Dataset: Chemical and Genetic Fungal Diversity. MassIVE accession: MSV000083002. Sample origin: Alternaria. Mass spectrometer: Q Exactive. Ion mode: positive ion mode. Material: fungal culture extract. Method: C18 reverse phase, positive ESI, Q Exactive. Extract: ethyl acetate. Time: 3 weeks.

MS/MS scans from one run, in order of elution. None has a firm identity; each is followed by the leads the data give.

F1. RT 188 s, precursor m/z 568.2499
69.0336/48 [C4H5O+]
148.0605/30 [C5H10NO4+]
155.0816/100 [C7H11N2O2+]
164.0707/28 [C9H10NO2+]
165.0911/93 [C10H13O2+]
176.0555/46 [C6H10NO5+]
194.0661/52 [C6H12NO6+]
221.1172/32 [C13H17O3+]
261.1081/40 [C10H17N2O6+]
279.1190/39 [C10H19N2O7+]
Assignment: Ion formula probably C26H38N3O11+.

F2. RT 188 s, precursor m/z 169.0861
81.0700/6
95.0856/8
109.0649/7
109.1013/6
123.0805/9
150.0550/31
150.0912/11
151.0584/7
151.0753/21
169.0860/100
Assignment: The ion is C9H13O3+.

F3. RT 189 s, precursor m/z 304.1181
72.0445/15 [C3H6NO+]
113.0598/25 [C6H9O2+ (loss of C10H9NO3)]
165.0885/27
195.0991/20
205.0473/12
206.0546/8
215.0704/9 [C13H11O3+ (loss of C3H7NO2)]
233.0810/10 [C13H13O4+ (loss of C3H5NO)]
243.0653/24 [C14H11O4+ (loss of C2H7NO)]
304.1180/100 [precursor]
Assignment: Ion formula probably C16H18NO5+.

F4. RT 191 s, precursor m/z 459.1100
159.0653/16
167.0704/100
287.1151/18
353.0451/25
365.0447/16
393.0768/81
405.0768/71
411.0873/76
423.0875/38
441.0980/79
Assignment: Formula candidates: C15H27N2O10S2+ 0.21. Low-mass fragments fit 159.0653 C7H11O4+.

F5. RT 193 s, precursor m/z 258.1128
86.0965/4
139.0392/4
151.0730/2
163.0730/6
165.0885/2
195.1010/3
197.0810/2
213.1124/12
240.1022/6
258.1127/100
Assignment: Losses from the precursor: H2O to 240.1022. Low-mass fragments fit 139.0392 C7H7O3+, 86.0965 C5H12N+.

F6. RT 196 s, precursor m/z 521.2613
84.0445/41 [C4H6NO+]
130.0500/50 [C5H8NO3+]
147.0764/41 [C5H11N2O3+]
155.0816/62 [C7H11N2O2+]
164.0706/39 [C9H10NO2+]
165.0911/100 [C10H13O2+]
221.1173/44 [C13H17O3+]
232.1293/56 [C9H18N3O4+]
504.2345/29 [C25H34N3O8+ (loss of NH3)]
521.2609/38 [precursor]
Assignment: [M+H]+ of C25H36N4O8; a weak lead is Fusaristatin F, C=C1NC(=O)C(C)C(CCC(C)C(=O)C=CC(C)=O)OC(=O)C(CCC(N)=O)NC(=O)C(C)CNC1=O or something close to it.
Candidates for C25H36N4O8 [M+H]+, with the chance of each: Fusaristatin F, C=C1NC(=O)C(C)C(CCC(C)C(=O)C=CC(C)=O)OC(=O)C(CCC(N)=O)NC(=O)C(C)CNC1=O (0.41) | not listed (0.59)

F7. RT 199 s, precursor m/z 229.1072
67.0544/33 [C5H7+ (loss of C6H10O5)]
109.1012/60 [C8H13+ (loss of C3H4O5)]
123.0805/96 [C8H11O+ (loss of C3H6O4)]
155.1067/26 [C9H15O2+ (loss of C2H2O3)]
165.1275/22
167.0704/34 [C9H11O3+ (loss of C2H6O2)]
168.0737/100
183.1015/25 [C10H15O3+ (loss of CH2O2)]
211.0966/71 [C11H15O4+ (loss of H2O)]
229.1090/38 [precursor]
Assignment: Ion formula probably C11H17O5+.
Candidates for C11H16O5 [M+H]+, with the chance of each: COC(=O)C1(C)OC(=O)CC2(C)CCC1O2 (0.20) | not listed (0.80)

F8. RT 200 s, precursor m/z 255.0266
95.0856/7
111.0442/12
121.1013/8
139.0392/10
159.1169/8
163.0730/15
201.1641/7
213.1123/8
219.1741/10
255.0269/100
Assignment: Low-mass fragments fit 111.0442 C6H7O2+.

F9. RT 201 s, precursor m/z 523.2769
84.0444/14 [C4H6NO+]
103.0867/16 [C4H11N2O+]
129.0659/15 [C5H9N2O2+]
130.0500/17 [C5H8NO3+]
147.0764/15 [C5H11N2O3+]
165.0911/100 [C10H13O2+]
214.1187/20 [C9H16N3O3+]
221.1172/16 [C13H17O3+]
232.1293/30 [C9H18N3O4+]
264.1595/26 [C15H22NO3+]
Assignment: C25H39N4O8+; most likely C25H38N4O8 as [M+H]+. No structure assigned.

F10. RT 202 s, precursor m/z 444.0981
270.1125/41
271.1199/89 [C14H15N4O2+ from *Oc1ccc2[nH]nc(C=Cc3cnn(CCO)c3)c2c1]
272.1234/21
273.1262/3
341.1494/15
342.1526/5
395.0739/5
444.0979/100 [precursor]
Assignment: [M+H]+ of C21H19Cl2N5O2, probably CC(Oc1ccc2[nH]nc(C=Cc3cnn(CCO)c3)c2c1)c1c(Cl)cncc1Cl.
Candidates for C21H19Cl2N5O2 [M+H]+, with the chance of each: CC(Oc1ccc2[nH]nc(C=Cc3cnn(CCO)c3)c2c1)c1c(Cl)cncc1Cl (0.72) | not listed (0.28)

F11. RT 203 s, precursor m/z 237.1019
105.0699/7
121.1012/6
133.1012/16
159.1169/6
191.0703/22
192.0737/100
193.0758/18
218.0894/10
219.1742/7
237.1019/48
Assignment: Low-mass fragments fit 159.1169 C12H15+, 121.1012 C9H13+.

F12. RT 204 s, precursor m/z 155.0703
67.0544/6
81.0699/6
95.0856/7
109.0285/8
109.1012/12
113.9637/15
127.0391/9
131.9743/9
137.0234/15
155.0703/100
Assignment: Losses from the precursor: C2H4 to 127.0391, C2H6O to 109.0285, C2H2O3 to 81.0699. Low-mass fragments fit 127.0391 C6H7O3+, 109.0285 C6H5O2+, 95.0856 C7H11+, 81.0699 C6H9+, 67.0544 C5H7+.

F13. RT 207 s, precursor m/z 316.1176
102.0930/7
123.1169/7
163.0728/6
177.0885/8
216.1232/6
240.1021/44 [C15H14NO2+ (loss of C2H4O3)]
257.0925/8
272.1284/100 [C16H18NO3+ (loss of CO2)]
273.1315/9
316.1184/14 [precursor]
Assignment: Ion formula probably C17H18NO5+.

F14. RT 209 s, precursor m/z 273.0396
109.1012/3
121.1012/3
133.1013/5
159.1168/4
189.1638/3
195.1381/7
219.1743/4
245.0445/50 [C13H9O5+ (loss of CO)]
246.0479/4
273.0396/100 [precursor]
Assignment: C14H9O6+; most likely C14H8O6 as [M+H]+. No structure assigned.
Candidates for C14H8O6 [M+H]+, with the chance of each: 1,4,5,8-tetrahydroxyanthraquinone, O=C1c2c(O)ccc(O)c2C(=O)c2c(O)ccc(O)c21 (0.10) | Canarione, Cc1cc(=O)c2c(O)c3c(cc2o1)C(=O)C(=O)CC3=O (0.05) | not listed (0.85)

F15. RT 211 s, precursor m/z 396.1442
117.0699/4 [C9H9+]
145.0285/18 [C9H5O2+]
156.0808/6 [C11H10N+]
158.0965/4
177.0547/100 [C10H9O3+]
178.0581/6
185.0598/4 [C12H9O2+]
202.0864/10 [C12H12NO2+ (loss of C10H10O4)]
203.0705/14 [C12H11O3+ (loss of C10H11NO3)]
Assignment: Ion formula probably C22H22NO6+. Likely class: Cinnamic acids and derivatives.

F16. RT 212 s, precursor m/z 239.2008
75.0441/38 [C3H7O2+ (loss of C12H20)]
95.0856/38 [C7H11+ (loss of C8H16O2)]
109.1012/29 [C8H13+ (loss of C7H14O2)]
163.0728/25
163.1482/51 [C12H19+ (loss of C3H8O2)]
166.1227/39
198.1126/100
203.1796/20 [C15H23+ (loss of 2 H2O)]
212.1282/48
221.1900/29 [C15H25O+ (loss of H2O)]
Assignment: C15H27O2+; most likely C15H26O2 as [M+H]+. No structure assigned.

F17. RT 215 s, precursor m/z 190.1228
131.0856/4 [C10H11+ (loss of C2H5NO)]
148.1121/100 [C10H14N+ (loss of C2H2O)]
149.1156/5
190.1227/20 [precursor]
Assignment: C12H16NO+; most likely C12H15NO as [M+H]+. No structure assigned.

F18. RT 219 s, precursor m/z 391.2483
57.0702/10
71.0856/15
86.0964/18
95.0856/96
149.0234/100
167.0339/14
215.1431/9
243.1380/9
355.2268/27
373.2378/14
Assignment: Losses from the precursor: H2O to 373.2378, 2 H2O to 355.2268. Low-mass fragments fit 95.0856 C7H11+, 86.0964 C5H12N+, 71.0856 C5H11+, 57.0702 C4H9+.

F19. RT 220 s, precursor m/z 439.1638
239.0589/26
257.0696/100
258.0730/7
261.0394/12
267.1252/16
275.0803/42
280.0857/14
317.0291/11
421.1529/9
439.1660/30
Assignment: Formula candidates: C19H27N4O6S+ 0.28.

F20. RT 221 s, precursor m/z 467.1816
199.0867/28 [C12H11N2O+]
215.0703/15 [C13H11O3+]
233.0808/18 [C13H13O4+]
243.0653/46 [C14H11O4+]
285.0755/12 [C16H13O5+ (loss of C9H14N2O2)]
389.1498/8 [C23H21N2O4+ (loss of C2H6O3)]
419.1600/9 [C24H23N2O5+ (loss of CH4O2)]
431.1599/100 [C25H23N2O5+ (loss of 2 H2O)]
432.1632/18
449.1706/13 [C25H25N2O6+ (loss of H2O)]
Assignment: C25H27N2O7+; most likely C25H26N2O7 as [M+H]+. No structure assigned.

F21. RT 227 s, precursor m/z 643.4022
86.0964/77 [C5H12N+]
181.1335/74 [C10H17N2O+]
187.1441/12 [C9H19N2O2+]
203.1391/33 [C9H19N2O3+]
209.1285/100 [C11H17N2O2+]
282.1813/14 [C14H24N3O3+]
310.1761/25 [C15H24N3O4+]
322.2124/24 [C17H28N3O3+]
411.2599/30
625.3913/24 [C30H53N6O8+ (loss of H2O)]
Assignment: C30H55N6O9+; most likely C30H54N6O9 as [M+H]+. No structure assigned.

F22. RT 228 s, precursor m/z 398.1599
145.0284/25 [C9H5O2+]
158.0965/3
176.1071/5 [C11H14NO+]
177.0546/100 [C10H9O3+]
178.0580/6
337.1593/32
Assignment: Ion formula probably C22H24NO6+.

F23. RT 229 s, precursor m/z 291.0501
116.1070/11
132.1020/12
144.1020/8
190.1439/19
229.0497/12 [C13H9O4+ (loss of CH2O3)]
231.0289/100 [C12H7O5+ (loss of C2H4O2)]
232.0323/7
247.0602/7 [C13H11O5+ (loss of CO2)]
273.0396/44 [C14H9O6+ (loss of H2O)]
291.0500/15 [precursor]
Assignment: C14H11O7+; most likely C14H10O7 as [M+H]+. No structure assigned.

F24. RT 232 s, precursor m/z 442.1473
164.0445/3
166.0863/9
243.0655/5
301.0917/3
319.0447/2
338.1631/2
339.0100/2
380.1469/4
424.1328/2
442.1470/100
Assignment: No confident match or formula.

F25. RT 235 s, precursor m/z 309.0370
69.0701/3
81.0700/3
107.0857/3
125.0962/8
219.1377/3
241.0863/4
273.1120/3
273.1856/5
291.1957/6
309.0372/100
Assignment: Ion formula probably C15H10NaO6+. This ion alone may not settle the call.

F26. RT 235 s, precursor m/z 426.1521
86.0965/3 [C5H12N+]
120.0809/10 [C8H10N+]
164.0445/3
244.0691/4
262.0689/3 [C11H13NNaO5+ (loss of C10H12O2)]
285.0974/3 [C13H17O7+ (loss of C8H8NNa)]
364.1522/6 [C20H23NNaO4+ (loss of CH2O3)]
382.1630/5 [C20H25NNaO5+ (loss of CO2)]
408.1429/5 [C21H23NNaO6+ (loss of H2O)]
426.1523/100 [precursor]
Assignment: Ion formula probably C21H25NNaO7+.

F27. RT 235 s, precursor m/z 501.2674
127.0366/4 [C4H8NaO3+]
285.1309/26 [C12H22NaO6+]
441.2457/100 [C21H38NaO8+ (loss of C2H4O2)]
442.2491/14
501.2672/83 [precursor]
Assignment: [M+Na]+ of C23H42O10; a weak lead is CC(=O)OC(CC(O)C(C)(O)CCC=C(C)C)C(C)=CCOCC(O)C(O)C(O)C(O)CO or something close to it. Likely class: Prenol lipids.
Candidates for C23H42O10 [M+Na]+, with the chance of each: CC(=O)OC(CC(O)C(C)(O)CCC=C(C)C)C(C)=CCOCC(O)C(O)C(O)C(O)CO (0.21) | CC(=O)OC(CC(O)C(C)(O)CCC=C(C)C)C(C)=CCOC(C(O)CO)C(O)C(O)CO (in silico) (0.11) | Climacomontanetate, CC(=O)OC(CC(O)C(C)(O)CCC=C(C)C)C(C)=CCOC(CO)C(O)C(O)C(O)CO (0.06) | not listed (0.62)

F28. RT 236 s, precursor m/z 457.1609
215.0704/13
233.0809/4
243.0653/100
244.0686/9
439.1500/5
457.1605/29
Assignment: Formula candidates: C23H25N2O8+ 0.80. Top candidate: [M+H]+ of C23H24N2O8. Assuming C23H25N2O8+: fragment formulas: 439.1500 C23H23N2O7+, 243.0653 C14H11O4+, 215.0704 C13H11O3+.

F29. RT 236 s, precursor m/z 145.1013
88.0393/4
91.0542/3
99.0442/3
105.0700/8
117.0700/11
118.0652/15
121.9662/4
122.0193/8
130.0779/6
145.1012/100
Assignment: The ion is C11H13+. This scan alone may not settle the call.

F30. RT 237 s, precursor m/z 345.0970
163.0727/58
177.0884/100
207.0990/58
235.0391/26
239.0704/16 [C15H11O3+ (loss of C3H6O4)]
239.1250/11
257.0809/54 [C15H13O4+ (loss of C3H4O3)]
267.0653/32 [C16H11O4+ (loss of C2H6O3)]
299.0914/75 [C17H15O5+ (loss of CH2O2)]
327.0861/61 [C18H15O6+ (loss of H2O)]
Assignment: C18H17O7+; most likely C18H16O7 as [M+H]+. No structure assigned.
Candidates for C18H16O7 [M+H]+, with the chance of each: COc1cc(C=O)cc(-c2cc(C=CC(=O)O)cc(OC)c2O)c1O (0.23) | COC(=O)C(=Cc1ccc(O)c(O)c1)c1c(C=O)ccc(OC)c1O (0.03) | not listed (0.74)
